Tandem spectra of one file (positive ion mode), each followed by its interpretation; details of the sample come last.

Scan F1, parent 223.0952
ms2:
- [121.0274, 1000, "C7H5O2+"]
- [223.0952, 842, "C12H15O4+ precursor"]
- [122.0322, 44]
- [140.9642, 43]
- [176.9825, 41]
- [147.0559, 40]
- [198.9623, 40]
- [163.0371, 38]
- [199.9715, 37]
- [199.9929, 31]
- [196.0535, 29]
- [179.1199, 27]
- [182.9793, 27]
- [199.0617, 25]
- [204.1329, 25]
- [110.1010, 24]
- [141.9577, 24]
- [184.9637, 24]
- [183.0647, 22]
- [204.0706, 22]
- [147.0134, 21]
- [165.0518, 20]
- [174.9874, 20]
- [203.1754, 18]
- [137.0151, 17]
- [203.9985, 17]
- [200.0881, 16]
- [122.8629, 15]
- [134.0648, 15]
- [169.0127, 15]
- [134.9378, 14]
- [125.0916, 12]
ID: Likely formula C12H14O4 ([M+H]+, ion C12H15O4+). A better scan would help confirm this. Retention 2.5 min.

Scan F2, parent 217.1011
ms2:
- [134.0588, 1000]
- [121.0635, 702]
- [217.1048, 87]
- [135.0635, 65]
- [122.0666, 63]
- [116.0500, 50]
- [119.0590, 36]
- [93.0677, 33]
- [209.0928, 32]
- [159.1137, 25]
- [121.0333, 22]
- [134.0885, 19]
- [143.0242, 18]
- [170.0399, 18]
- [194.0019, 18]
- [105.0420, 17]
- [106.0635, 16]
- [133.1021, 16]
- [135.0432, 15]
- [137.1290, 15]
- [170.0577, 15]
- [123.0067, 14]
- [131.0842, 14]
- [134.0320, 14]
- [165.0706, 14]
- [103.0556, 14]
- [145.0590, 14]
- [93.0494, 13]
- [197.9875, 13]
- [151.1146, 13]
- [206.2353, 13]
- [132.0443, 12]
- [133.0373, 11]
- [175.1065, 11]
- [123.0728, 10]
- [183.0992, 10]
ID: Ranked ion formulas (unconfirmed): C9H17N2O2S+ (50% of fragment height). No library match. Retention 2.5 min.

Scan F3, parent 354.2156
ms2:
- [354.2144, 1000, "C21H28N3O2+ precursor"]
- [162.0902, 729, "C10H12NO+"]
- [105.0333, 126, "C7H5O+"]
- [163.0936, 85]
- [176.1078, 84]
- [134.0574, 62]
- [307.0578, 52]
- [352.1407, 47]
- [336.2037, 45, "C21H26N3O+ (H2O lost)"]
- [161.1036, 44]
- [119.0548, 41]
- [338.8753, 37]
- [92.0704, 33, "C3H10NO2+"]
- [267.0768, 32]
- [235.0725, 31]
- [149.0253, 29]
- [158.9973, 29]
- [330.0855, 27]
- [261.0612, 26]
- [237.1011, 26]
- [241.0685, 26]
- [324.1102, 26]
- [245.0758, 24]
- [247.1395, 24]
- [127.0377, 23]
- [219.0146, 23]
- [158.0549, 22]
- [231.1018, 22]
- [248.0501, 20]
- [193.0140, 20]
- [313.0018, 20]
- [177.0434, 19]
- [201.0476, 19]
- [220.9818, 19]
- [225.1083, 19]
- [229.1487, 18]
ID: Likely formula C21H27N3O2 ([M+H]+, ion C21H28N3O2+). Retention 2.6 min.
Chance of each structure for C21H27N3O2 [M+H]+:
N-[4-(3-benzamidopropylamino)butyl]benzamide, O=C(NCCCCNCCCNC(=O)c1ccccc1)c1ccccc1 0.38
N-[4-[3-aminopropyl(benzoyl)amino]butyl]benzamide, NCCCN(CCCCNC(=O)c1ccccc1)C(=O)c1ccccc1 0.20
N-[3-[4-(4-methoxyphenyl)piperazin-1-yl]propyl]benzamide, COc1ccc(N2CCN(CCCNC(=O)c3ccccc3)CC2)cc1 0.03
not listed 0.39

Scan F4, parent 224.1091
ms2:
- [134.0583, 1000, "C8H8NO+ (C4H10S lost)"]
- [121.0631, 631, "C8H9O+"]
- [224.1094, 302, "C12H18NOS+ precursor"]
- [152.1041, 149]
- [105.0334, 99, "C7H5O+"]
- [116.0478, 77, "C8H6N+"]
- [121.0426, 76]
- [199.9920, 57]
- [159.9676, 56]
- [107.0924, 51]
- [207.1479, 51]
- [122.0640, 48]
- [178.0578, 48]
- [179.1490, 48]
- [176.0312, 46]
- [209.0086, 46]
- [218.0022, 46]
- [174.0594, 45]
- [153.0856, 43]
- [184.9652, 43]
- [200.9941, 39]
- [119.0581, 37]
- [135.0607, 36]
- [200.9688, 36]
- [212.0347, 36]
- [133.8625, 34]
- [95.0834, 33]
- [111.0640, 33]
- [121.0968, 33]
- [154.1151, 33]
- [207.1035, 29]
ID: Likely formula C12H17NOS ([M+H]+, ion C12H18NOS+). A better scan would help confirm this. Retention 2.6 min.

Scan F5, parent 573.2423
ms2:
- [573.2435, 1000, "C29H37N2O10+ precursor"]
- [207.0617, 120]
- [308.0852, 120]
- [366.1316, 112, "C21H20NO5+"]
- [175.0392, 107, "C10H7O3+"]
- [229.0838, 99, "C14H13O3+"]
- [318.0414, 97, "C11H12NO10+"]
- [570.1448, 93]
- [205.0817, 74, "C7H13N2O5+"]
- [167.0706, 71]
- [146.0572, 60]
- [319.0410, 59]
- [205.1252, 58]
- [571.1458, 57]
- [571.2703, 55]
- [407.0926, 54, "C19H19O10+"]
- [556.1935, 51]
- [160.0763, 50]
- [85.0254, 48]
- [205.1563, 47, "C14H21O+"]
- [466.1566, 47]
- [245.0967, 46, "C6H17N2O8+"]
- [241.1209, 45, "C16H17O2+"]
- [408.0926, 43, "C18H18NO10+"]
- [163.0727, 38]
- [213.0867, 38, "C9H13N2O4+"]
- [176.0406, 37]
- [249.1043, 37, "C9H17N2O6+"]
- [179.0495, 36, "C13H7O+"]
- [223.0365, 36]
- [285.1479, 36, "C18H21O3+"]
- [247.0850, 35, "C16H11N2O+"]
- [221.0789, 34, "C12H13O4+"]
- [297.1007, 34, "C20H13N2O+"]
- [566.1516, 34]
- [206.0904, 33]
ID: Ion formula probably C29H37N2O10+. A better scan would help confirm this. Retention 2.4 min.

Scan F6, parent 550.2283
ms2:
- [224.1055, 1000, "C15H14NO+"]
- [242.1153, 781, "C15H16NO2+"]
- [203.0686, 201, "C12H11O3+"]
- [225.1083, 185]
- [404.1721, 161]
- [105.0334, 135, "C7H5O+"]
- [213.0883, 108, "C14H13O2+"]
- [511.1896, 93]
- [243.1151, 82, "C19H15+"]
- [405.1670, 55, "C25H25O5+"]
- [226.1129, 52]
- [191.1812, 46]
- [199.1500, 43]
- [201.1698, 40]
- [193.0485, 38]
- [519.1948, 37]
- [547.1328, 34]
- [229.0809, 33]
- [548.2156, 32]
- [353.0950, 30]
- [548.1595, 29]
- [147.0453, 28]
- [423.0979, 27]
- [328.0857, 26]
- [161.0983, 26]
- [198.0675, 26]
- [477.1334, 25]
- [224.1424, 24]
- [311.1139, 24]
- [199.1125, 24]
- [467.1896, 24]
- [539.4909, 24]
- [119.0811, 23]
- [219.1708, 23]
- [148.0467, 23]
- [259.0427, 22]
ID: Ion formula probably C27H36NO11+. A better scan would help confirm this. Retention 2.6 min.

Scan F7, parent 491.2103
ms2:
- [225.1461, 1000, "C13H21O3+"]
- [207.1358, 389, "C13H19O2+"]
- [243.1574, 373, "C13H23O4+"]
- [127.0381, 199, "C6H7O3+"]
- [85.0275, 197, "C4H5O2+"]
- [208.1387, 147]
- [226.1472, 97]
- [105.0148, 97]
- [179.1417, 97, "C12H19O+"]
- [177.0561, 69]
- [245.0668, 65]
- [231.0426, 62]
- [489.1345, 61]
- [326.1013, 59]
- [87.0054, 53]
- [488.2301, 47]
- [147.1155, 46, "C11H15+"]
- [189.1262, 42, "C13H17O+"]
- [213.0334, 42]
- [145.0454, 41]
- [183.1134, 39]
- [243.0541, 38]
- [410.1895, 37]
- [151.0807, 37]
- [135.1171, 34]
- [249.0597, 34]
- [345.1649, 34]
- [121.0978, 33]
- [245.1603, 33]
- [291.1576, 33]
- [455.1793, 33]
- [161.1315, 32]
- [328.1432, 32]
- [143.0822, 30]
- [459.8327, 30]
- [232.0533, 30]
ID: Ion formula probably C22H35O12+. A better scan would help confirm this. Retention 2.7 min.

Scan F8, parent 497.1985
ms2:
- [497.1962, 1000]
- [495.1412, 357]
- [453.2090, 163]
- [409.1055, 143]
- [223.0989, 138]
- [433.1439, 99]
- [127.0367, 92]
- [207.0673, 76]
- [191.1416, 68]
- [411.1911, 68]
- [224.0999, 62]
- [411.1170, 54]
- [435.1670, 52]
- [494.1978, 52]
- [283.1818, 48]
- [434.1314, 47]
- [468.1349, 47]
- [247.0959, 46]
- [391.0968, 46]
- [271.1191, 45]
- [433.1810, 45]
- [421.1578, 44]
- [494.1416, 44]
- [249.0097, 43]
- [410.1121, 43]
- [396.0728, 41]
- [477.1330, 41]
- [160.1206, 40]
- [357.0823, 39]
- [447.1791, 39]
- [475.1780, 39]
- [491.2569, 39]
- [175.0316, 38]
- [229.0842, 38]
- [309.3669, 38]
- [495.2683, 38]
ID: Ion formula probably C22H34NaO11+. A better scan would help confirm this. Retention 2.5 min.

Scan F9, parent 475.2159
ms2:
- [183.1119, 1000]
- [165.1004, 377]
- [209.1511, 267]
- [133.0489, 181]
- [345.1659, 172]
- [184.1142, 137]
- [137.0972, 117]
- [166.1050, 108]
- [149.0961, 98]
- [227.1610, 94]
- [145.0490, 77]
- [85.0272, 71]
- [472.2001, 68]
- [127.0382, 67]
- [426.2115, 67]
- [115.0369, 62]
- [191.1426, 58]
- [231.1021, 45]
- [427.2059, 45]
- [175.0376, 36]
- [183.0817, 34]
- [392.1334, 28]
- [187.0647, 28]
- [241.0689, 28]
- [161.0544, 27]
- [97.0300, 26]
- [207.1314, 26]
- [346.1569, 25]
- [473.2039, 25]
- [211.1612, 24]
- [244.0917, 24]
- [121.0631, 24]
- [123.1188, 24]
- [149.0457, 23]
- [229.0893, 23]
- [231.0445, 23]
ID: Ion formula probably C22H35O11+. A better scan would help confirm this. Much of the strong signal is not assigned to this ion. Retention 2.5 min.

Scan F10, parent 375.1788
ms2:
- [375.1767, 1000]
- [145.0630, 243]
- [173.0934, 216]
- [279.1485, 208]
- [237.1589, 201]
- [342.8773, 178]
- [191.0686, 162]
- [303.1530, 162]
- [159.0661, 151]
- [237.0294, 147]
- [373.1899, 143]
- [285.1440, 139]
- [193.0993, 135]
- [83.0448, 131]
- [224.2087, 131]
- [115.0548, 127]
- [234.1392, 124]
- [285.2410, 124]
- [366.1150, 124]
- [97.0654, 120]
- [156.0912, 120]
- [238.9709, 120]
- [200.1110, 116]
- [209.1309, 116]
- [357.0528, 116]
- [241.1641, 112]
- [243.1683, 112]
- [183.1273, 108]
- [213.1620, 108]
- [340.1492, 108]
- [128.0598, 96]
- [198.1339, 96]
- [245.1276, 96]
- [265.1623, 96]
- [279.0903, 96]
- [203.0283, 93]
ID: Ion formula probably C21H27O6+. A better scan would help confirm this. Retention 2.6 min.

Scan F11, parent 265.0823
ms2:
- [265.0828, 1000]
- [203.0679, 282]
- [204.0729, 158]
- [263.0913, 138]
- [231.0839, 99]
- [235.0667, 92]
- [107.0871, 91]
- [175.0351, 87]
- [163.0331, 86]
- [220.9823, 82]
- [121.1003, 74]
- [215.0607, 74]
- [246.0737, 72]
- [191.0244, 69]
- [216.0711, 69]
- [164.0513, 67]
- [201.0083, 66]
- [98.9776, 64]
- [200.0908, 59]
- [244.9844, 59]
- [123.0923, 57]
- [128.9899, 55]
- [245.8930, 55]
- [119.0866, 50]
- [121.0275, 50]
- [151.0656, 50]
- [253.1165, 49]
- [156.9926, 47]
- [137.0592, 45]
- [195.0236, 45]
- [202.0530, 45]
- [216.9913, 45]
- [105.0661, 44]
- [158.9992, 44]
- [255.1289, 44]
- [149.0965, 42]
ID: Ion formula probably C15H14NaO3+. Another ion of the same compound would help confirm this. Retention 2.7 min.

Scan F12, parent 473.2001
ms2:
- [127.0371, 1000, "C6H7O3+"]
- [455.1893, 583, "C22H31O10+ (H2O lost)"]
- [231.0477, 348, "C9H11O7+"]
- [471.2008, 222]
- [207.1374, 154, "C13H19O2+"]
- [109.0258, 152]
- [81.0305, 136]
- [145.0493, 126, "C6H9O4+"]
- [225.1432, 122]
- [99.0466, 115]
- [425.1950, 112]
- [179.1421, 107, "C12H19O+"]
- [189.1217, 100]
- [208.1371, 92]
- [232.0542, 92]
- [187.0553, 89]
- [145.0277, 86, "C9H5O2+"]
- [213.0880, 86, "C14H13O2+"]
- [395.1425, 81]
- [180.1425, 78]
- [213.0367, 76, "C9H9O6+"]
- [383.1609, 68]
- [432.1253, 66]
- [456.1818, 66]
- [85.0258, 65]
- [151.0447, 63]
- [428.1469, 63]
- [347.0773, 62]
- [403.1692, 62]
- [437.1812, 62, "C22H29O9+ (2 H2O lost)"]
- [192.0702, 60]
- [455.1400, 60]
- [456.1344, 60]
- [82.0308, 58]
- [141.0660, 58]
- [219.1386, 58]
ID: Ion formula probably C22H33O11+. Retention 2.7 min.

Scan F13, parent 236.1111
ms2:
- [159.0636, 1000, "C7H11O4+ (C2H7NO2 lost)"]
- [169.0421, 150]
- [160.0655, 127]
- [180.0521, 105]
- [173.0392, 72]
- [227.0934, 72]
- [204.1539, 67]
- [93.0704, 64, "C7H9+"]
- [227.0655, 50]
- [98.9738, 45]
- [147.0839, 45]
- [155.0799, 44]
- [211.0723, 44]
- [225.0554, 44]
- [198.0942, 41, "C6H16NO6+ (C3H2 lost)"]
- [210.0688, 41]
- [120.0871, 38]
- [146.0591, 38]
- [154.1004, 38]
- [170.0757, 38]
- [177.0062, 36]
- [95.0861, 35]
- [131.0029, 35]
- [163.1124, 35]
- [201.0565, 35]
- [203.0565, 35]
- [219.1739, 35]
- [145.0159, 34]
- [161.1223, 34]
- [175.0608, 34]
- [175.1464, 34]
- [83.0843, 32]
- [99.0456, 32]
- [79.0522, 31]
- [143.0431, 31]
- [158.9691, 31]
ID: [M+NH4]+ of C9H14O6, probably triacetin, CC(=O)OCC(COC(C)=O)OC(C)=O. A better scan would help confirm this. Retention 2.4 min.
Chance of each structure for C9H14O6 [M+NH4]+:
triacetin, CC(=O)OCC(COC(C)=O)OC(C)=O 0.84
not listed 0.16

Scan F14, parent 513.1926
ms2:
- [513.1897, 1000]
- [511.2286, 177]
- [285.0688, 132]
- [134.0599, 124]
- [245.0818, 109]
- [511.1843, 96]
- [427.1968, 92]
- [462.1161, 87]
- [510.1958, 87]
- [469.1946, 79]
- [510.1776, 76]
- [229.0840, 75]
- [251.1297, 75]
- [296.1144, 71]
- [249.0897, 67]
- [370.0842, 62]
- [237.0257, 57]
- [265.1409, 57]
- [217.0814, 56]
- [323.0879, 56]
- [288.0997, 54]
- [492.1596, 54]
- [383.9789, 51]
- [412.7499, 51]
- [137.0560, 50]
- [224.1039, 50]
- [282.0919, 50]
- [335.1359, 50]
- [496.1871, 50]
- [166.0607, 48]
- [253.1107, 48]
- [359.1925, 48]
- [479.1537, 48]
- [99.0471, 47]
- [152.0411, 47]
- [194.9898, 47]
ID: Ion formula probably C22H34NaO12+. A better scan would help confirm this. Retention 2.7 min.

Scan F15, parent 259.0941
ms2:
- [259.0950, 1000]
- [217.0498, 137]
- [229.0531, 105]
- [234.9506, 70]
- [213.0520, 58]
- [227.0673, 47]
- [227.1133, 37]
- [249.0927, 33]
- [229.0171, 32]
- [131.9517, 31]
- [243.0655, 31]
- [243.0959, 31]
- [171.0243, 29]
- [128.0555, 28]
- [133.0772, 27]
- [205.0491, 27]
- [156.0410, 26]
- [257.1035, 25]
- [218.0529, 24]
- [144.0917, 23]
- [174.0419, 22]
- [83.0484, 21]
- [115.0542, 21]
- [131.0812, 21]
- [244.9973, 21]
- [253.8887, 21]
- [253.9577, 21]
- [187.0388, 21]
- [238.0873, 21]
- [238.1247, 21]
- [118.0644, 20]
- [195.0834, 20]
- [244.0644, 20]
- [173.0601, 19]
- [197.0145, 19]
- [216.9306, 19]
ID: Composition C15H15O4+; not identified further. A better scan would help confirm this. Retention 2.7 min.

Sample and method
Sample origin: Citrus sinensis
Acquired on: maXis 4G
Preparation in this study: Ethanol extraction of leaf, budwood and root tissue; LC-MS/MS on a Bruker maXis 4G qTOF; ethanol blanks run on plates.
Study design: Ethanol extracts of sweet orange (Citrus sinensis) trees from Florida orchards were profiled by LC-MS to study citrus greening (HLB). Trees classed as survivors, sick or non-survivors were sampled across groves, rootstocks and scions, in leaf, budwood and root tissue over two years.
Disease rating: 3
Material: Leaf
Extract: ethanol
Setting: orchard grove
Strain: Temple scion
Genotype: rootstock Cleopatra Mandarin
Title: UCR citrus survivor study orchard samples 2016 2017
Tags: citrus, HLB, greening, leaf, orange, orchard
